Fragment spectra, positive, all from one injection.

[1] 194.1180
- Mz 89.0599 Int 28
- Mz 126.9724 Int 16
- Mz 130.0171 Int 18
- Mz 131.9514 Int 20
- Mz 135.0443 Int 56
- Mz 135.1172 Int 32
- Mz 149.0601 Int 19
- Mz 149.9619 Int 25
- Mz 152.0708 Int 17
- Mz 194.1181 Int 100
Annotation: Tentative composition C11H16NO2+. This scan alone may not settle the call. tR 3.5 min.

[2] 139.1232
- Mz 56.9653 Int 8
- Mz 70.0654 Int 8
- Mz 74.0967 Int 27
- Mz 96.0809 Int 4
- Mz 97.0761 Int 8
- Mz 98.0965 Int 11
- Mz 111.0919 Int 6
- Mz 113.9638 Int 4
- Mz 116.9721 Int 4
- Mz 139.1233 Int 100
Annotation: Tentative composition C8H15N2+. The call may need more than this one scan. Confidence 0.73. tR 3.9 min.
Annotated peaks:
70.0654 C4H8N+
74.0967 C4H12N+
96.0809 C6H10N+
97.0761 C5H9N2+
98.0965 C6H12N+
111.0919 C6H11N2+
139.1233 C8H15N2+ (precursor)

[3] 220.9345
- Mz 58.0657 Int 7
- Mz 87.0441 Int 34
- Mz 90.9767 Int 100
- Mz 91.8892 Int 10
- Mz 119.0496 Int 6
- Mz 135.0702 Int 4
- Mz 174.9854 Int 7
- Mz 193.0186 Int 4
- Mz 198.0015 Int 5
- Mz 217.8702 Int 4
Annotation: Likely inorganic or metal-containing ion. This scan alone may not settle the call. Confidence 0.78. tR 3.8 min.

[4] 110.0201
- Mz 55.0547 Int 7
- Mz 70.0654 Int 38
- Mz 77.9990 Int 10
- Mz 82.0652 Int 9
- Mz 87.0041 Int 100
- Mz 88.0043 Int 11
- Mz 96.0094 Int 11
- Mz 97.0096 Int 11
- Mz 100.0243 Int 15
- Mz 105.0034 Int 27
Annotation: Reads as magnesium adduct ion (MgC2H4N3O+). Confidence 0.91. tR 4.0 min.

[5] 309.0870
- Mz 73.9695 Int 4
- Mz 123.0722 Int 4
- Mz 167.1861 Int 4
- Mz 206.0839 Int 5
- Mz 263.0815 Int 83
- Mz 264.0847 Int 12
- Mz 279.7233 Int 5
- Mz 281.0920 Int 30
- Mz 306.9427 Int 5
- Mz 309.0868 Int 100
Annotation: Likely Flazin, O=C(O)c1cc2c([nH]c3ccccc32)c(-c2ccc(CO)o2)n1 (C17H12N2O4, [M+H]+). Confidence 0.73. tR 3.5 min.
Annotated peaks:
263.0815 C16H11N2O2+
281.0920 C16H13N2O3+
309.0868 C17H13N2O4+ (precursor)
Chance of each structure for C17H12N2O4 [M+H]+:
0.73 Flazin, O=C(O)c1cc2c([nH]c3ccccc32)c(-c2ccc(CO)o2)n1
0.27 something else

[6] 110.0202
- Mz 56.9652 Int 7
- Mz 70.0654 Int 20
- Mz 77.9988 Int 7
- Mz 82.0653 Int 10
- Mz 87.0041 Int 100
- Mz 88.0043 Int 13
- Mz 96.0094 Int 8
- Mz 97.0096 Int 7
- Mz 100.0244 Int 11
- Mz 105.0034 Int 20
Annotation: Reads as magnesium adduct ion (MgC2H4N3O+). Confidence 0.91. tR 3.4 min.

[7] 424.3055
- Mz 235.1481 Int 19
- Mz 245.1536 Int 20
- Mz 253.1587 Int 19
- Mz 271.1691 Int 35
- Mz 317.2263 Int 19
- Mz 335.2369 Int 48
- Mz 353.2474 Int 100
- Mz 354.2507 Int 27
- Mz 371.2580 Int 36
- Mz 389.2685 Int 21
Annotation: [M+NH4]+ of C24H38O5; best candidate, uncertain: 7-Ketodeoxycholic acid, CC(CCC(=O)O)C1CCC2C3C(=O)CC4CC(O)CCC4(C)C3CC(O)C12C. Class: Steroids and steroid derivatives. Confidence 0.67. tR 4.0 min.
Annotated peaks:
335.2369 C24H31O+
353.2474 C24H33O2+
371.2580 C24H35O3+
389.2685 C24H37O4+
Chance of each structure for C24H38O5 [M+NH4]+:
0.67 7-Ketodeoxycholic acid, CC(CCC(=O)O)C1CCC2C3C(=O)CC4CC(O)CCC4(C)C3CC(O)C12C
0.33 something else

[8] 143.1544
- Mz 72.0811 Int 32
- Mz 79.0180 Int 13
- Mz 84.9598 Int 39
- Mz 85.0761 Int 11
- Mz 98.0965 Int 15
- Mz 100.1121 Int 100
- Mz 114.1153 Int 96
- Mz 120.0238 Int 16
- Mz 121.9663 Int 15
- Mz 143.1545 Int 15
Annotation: C8H19N2+; most likely C8H18N2 as [M+H]+. No structure assigned. Confidence 0.74. tR 3.9 min.
Annotated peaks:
72.0811 C4H10N+
85.0761 C4H9N2+
98.0965 C6H12N+
100.1121 C6H14N+
143.1545 C8H19N2+ (precursor)

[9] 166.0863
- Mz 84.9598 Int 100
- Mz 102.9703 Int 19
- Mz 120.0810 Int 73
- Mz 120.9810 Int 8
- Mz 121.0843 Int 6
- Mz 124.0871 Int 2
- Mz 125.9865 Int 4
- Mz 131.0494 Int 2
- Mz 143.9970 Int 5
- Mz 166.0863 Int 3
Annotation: Ion formula C9H12NO2+; adduct and structure open. Much of the strong signal is not assigned to this ion. tR 3.6 min.

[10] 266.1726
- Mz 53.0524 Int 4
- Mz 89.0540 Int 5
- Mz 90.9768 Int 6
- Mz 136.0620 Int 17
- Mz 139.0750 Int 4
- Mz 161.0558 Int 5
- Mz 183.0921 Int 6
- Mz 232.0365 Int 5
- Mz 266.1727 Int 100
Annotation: Ion formula C13H25NNaO3+; adduct and structure open. Another ion of the same compound would help confirm this. tR 3.8 min.

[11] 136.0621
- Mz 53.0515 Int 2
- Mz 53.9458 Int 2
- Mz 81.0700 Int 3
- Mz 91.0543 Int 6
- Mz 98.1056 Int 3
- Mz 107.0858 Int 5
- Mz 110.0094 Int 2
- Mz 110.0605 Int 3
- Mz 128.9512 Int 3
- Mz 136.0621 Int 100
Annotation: Tentative composition C5H6N5+. This scan alone may not settle the call. tR 4.0 min.

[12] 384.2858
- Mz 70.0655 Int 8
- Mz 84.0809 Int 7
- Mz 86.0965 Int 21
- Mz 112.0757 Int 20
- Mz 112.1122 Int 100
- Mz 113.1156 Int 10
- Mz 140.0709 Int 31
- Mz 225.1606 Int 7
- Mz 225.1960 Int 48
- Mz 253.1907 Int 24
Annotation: C20H38N3O4+; most likely C20H37N3O4 as [M+H]+. No structure assigned. Class: Carboxylic acids and derivatives. Confidence 0.83. tR 3.5 min.
Annotated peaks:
70.0655 C4H8N+
84.0809 C5H10N+
86.0965 C5H12N+
112.0757 C6H10NO+
112.1122 C7H14N+
140.0709 C7H10NO2+
225.1606 C12H21N2O2+
225.1960 C13H25N2O+
253.1907 C14H25N2O2+

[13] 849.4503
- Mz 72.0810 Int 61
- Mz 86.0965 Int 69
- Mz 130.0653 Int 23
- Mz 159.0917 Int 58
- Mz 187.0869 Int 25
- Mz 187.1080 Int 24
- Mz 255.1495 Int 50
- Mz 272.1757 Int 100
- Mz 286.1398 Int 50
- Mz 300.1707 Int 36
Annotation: [M+H]+ of C43H60N8O10; a weak lead is CCC(C)C(NC(=O)C(N)Cc1c[nH]c2ccccc12)C(=O)NC(CC(C)C)C(=O)NCC(=O)NC(CC(=O)O)C(=O)NC(C(=O)NC(Cc1ccccc1)C(=O)O)C(C)C or something close to it. Class: Polypeptides. Confidence 0.52. tR 3.6 min.
Annotated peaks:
72.0810 C4H10N+
86.0965 C5H12N+
130.0653 C9H8N+
159.0917 C10H11N2+
187.0869 C11H11N2O+
187.1080 C8H15N2O3+
255.1495 C16H19N2O+
272.1757 C16H22N3O+
286.1398 C12H20N3O5+
300.1707 C17H22N3O2+

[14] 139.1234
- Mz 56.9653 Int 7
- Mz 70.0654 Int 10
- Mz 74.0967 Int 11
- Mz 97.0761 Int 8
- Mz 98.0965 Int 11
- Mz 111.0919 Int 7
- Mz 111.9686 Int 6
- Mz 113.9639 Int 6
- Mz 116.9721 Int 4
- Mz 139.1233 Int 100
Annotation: Tentative composition C8H15N2+. This scan alone may not settle the call. Confidence 0.71. tR 3.4 min.
Annotated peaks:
70.0654 C4H8N+
74.0967 C4H12N+
97.0761 C5H9N2+
98.0965 C6H12N+
111.0919 C6H11N2+
139.1233 C8H15N2+ (precursor)

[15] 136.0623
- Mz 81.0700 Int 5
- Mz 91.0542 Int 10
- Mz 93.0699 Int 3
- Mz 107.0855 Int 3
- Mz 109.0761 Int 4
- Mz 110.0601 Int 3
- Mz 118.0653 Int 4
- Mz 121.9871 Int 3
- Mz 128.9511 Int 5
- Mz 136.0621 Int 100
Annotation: Tentative composition C5H6N5+. This scan alone may not settle the call. tR 3.4 min.

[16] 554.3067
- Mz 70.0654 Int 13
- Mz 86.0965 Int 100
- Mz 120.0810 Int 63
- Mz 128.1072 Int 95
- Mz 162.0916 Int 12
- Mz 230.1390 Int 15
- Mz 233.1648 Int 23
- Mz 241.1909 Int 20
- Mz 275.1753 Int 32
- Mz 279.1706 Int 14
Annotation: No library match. Candidate ion formulas, none certain: C27H44N3O9+ (90% of fragment height). Fragments with one fitting formula: 128.1072 C7H14NO+, 120.0810 C8H10N+, 86.0965 C5H12N+, 70.0654 C4H8N+. tR 3.3 min.

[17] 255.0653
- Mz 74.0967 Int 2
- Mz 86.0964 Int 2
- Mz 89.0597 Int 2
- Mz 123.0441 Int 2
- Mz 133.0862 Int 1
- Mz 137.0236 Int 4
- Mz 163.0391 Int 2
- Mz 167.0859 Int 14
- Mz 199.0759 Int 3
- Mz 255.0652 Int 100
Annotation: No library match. No formula scored well. Fragments with one fitting formula: 133.0862 C6H13O3+, 123.0441 C7H7O2+, 89.0597 C4H9O2+, 86.0964 C5H12N+, 74.0967 C4H12N+. tR 3.4 min.

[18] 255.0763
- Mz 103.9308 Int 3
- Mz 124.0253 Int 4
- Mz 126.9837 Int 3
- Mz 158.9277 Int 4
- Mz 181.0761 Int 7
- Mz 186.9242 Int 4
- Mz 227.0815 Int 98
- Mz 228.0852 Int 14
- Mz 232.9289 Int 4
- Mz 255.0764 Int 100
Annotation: Tentative composition C14H11N2O3+. This scan alone may not settle the call. Confidence 0.74. tR 3.9 min.
Annotated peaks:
181.0761 C12H9N2+
227.0815 C13H11N2O2+
255.0764 C14H11N2O3+ (precursor)

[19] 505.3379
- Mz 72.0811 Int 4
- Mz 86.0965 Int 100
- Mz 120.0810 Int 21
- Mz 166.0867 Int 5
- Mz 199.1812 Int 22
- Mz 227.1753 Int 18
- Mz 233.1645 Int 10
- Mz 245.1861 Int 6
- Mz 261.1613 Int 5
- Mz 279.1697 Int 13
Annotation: C27H45N4O5+; most likely C27H44N4O5 as [M+H]+. No structure assigned. Confidence 0.83. tR 3.4 min.
Annotated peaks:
86.0965 C5H12N+
120.0810 C8H10N+
166.0867 C9H12NO2+
199.1812 C11H23N2O+
227.1753 C12H23N2O2+
233.1645 C14H21N2O+
245.1861 C12H25N2O3+
279.1697 C15H23N2O3+
Chance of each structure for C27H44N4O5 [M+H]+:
0.14 CC(C)CC(N)C(=O)NC(CC(C)C)C(=O)NC(Cc1ccccc1)C(=O)NC(CC(C)C)C(=O)O
0.86 something else

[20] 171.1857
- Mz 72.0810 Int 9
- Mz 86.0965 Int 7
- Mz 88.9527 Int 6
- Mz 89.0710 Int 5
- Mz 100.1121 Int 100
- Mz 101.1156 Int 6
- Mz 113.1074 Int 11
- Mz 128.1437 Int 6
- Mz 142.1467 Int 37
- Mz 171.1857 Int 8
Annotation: C10H23N2+; most likely C10H22N2 as [M+H]+. No structure assigned. Confidence 0.89. tR 3.3 min.
Annotated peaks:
72.0810 C4H10N+
86.0965 C5H12N+
100.1121 C6H14N+
113.1074 C6H13N2+
128.1437 C8H18N+
171.1857 C10H23N2+ (precursor)
Chance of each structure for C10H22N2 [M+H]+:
0.17 N,N,N',N'-tetraethylethene-1,2-diamine, CCN(C=CN(CC)CC)CC
0.83 something else

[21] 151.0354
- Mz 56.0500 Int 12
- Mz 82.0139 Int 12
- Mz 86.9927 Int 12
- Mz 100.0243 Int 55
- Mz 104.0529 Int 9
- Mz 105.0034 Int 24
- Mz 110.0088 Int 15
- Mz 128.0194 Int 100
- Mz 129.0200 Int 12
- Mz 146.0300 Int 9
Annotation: Reads as magnesium adduct ion (MgC5H7N2O2+). Confidence 0.79. tR 4.0 min.

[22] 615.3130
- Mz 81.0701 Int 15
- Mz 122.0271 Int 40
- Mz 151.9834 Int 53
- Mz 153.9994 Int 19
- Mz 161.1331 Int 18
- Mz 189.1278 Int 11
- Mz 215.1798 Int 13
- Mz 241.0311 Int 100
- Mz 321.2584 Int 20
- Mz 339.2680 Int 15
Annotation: Tentative composition C32H48NaO10+. tR 3.9 min.

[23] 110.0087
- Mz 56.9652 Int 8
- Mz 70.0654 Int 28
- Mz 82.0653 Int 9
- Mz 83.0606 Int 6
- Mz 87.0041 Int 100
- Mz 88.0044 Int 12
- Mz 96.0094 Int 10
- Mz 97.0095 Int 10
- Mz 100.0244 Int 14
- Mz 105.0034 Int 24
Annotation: Reads as magnesium adduct ion (MgC3H4NO2+). Confidence 0.94. tR 3.7 min.

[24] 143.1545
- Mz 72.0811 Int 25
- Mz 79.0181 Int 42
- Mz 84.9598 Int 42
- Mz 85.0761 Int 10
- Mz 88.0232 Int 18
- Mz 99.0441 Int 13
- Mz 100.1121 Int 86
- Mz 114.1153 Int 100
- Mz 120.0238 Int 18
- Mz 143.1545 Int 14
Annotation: C8H19N2+; most likely C8H18N2 as [M+H]+. No structure assigned. Confidence 0.84. tR 3.4 min.
Annotated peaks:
72.0811 C4H10N+
85.0761 C4H9N2+
100.1121 C6H14N+
143.1545 C8H19N2+ (precursor)

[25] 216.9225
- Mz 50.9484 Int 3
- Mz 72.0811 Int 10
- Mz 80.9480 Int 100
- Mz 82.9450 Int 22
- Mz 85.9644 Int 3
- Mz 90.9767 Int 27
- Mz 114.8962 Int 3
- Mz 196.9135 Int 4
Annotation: Reads as salt cluster ion (C2O2ClF3Na3+). Confidence 0.97. tR 3.9 min.

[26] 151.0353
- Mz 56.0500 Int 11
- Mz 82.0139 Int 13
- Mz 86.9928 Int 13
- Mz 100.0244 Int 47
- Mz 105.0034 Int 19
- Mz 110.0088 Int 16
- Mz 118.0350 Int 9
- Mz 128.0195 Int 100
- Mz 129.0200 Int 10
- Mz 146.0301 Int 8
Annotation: Reads as magnesium adduct ion (MgC5H7N2O2+). Confidence 0.79. tR 3.6 min.

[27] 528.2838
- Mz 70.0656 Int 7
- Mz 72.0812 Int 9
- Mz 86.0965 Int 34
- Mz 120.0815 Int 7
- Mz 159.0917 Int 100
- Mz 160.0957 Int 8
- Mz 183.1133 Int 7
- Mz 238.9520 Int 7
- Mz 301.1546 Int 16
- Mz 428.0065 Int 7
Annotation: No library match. No formula scored well. Fragments with one fitting formula: 159.0917 C10H11N2+, 120.0815 C8H10N+, 86.0965 C5H12N+, 72.0812 C4H10N+, 70.0656 C4H8N+. tR 3.5 min.

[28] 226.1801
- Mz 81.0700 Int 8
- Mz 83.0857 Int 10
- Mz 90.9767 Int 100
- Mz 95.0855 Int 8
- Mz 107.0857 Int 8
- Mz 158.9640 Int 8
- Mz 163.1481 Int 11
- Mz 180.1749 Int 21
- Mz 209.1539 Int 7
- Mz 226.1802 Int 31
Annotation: Tentative composition C13H24NO2+. Much of the strong signal is not assigned to this ion. tR 3.8 min.

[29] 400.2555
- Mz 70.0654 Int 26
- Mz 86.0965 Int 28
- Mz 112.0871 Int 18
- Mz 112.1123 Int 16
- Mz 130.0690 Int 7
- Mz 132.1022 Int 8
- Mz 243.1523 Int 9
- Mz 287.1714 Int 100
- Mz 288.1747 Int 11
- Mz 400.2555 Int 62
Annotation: Tentative composition C18H34N5O5+. Class: Carboxylic acids and derivatives. Confidence 0.83. tR 3.3 min.
Annotated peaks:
70.0654 C4H8N+
86.0965 C5H12N+
112.0871 C5H10N3+
112.1123 C7H14N+
132.1022 C6H14NO2+
287.1714 C12H23N4O4+
400.2555 C18H34N5O5+ (precursor)

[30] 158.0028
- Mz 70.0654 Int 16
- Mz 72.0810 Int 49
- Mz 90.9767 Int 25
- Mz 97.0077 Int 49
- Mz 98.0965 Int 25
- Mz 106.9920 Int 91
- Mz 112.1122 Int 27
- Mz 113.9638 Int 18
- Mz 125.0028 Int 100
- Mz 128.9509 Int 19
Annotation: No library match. No formula scored well. tR 3.7 min.

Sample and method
Organism: Clostridium scindens
Mass spectrometer: Q Exactive
Study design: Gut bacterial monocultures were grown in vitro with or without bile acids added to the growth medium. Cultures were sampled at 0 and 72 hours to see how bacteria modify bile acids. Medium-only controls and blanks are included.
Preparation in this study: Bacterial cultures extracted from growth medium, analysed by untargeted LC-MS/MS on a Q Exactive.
Material: bacterial culture
Time: 72 h
Treatment: bile acids added
Strain: G000154505 | Clostridium scindens ATCC 35704
Title: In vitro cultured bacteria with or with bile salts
Keywords: Bile acids, Mono-culture
MassIVE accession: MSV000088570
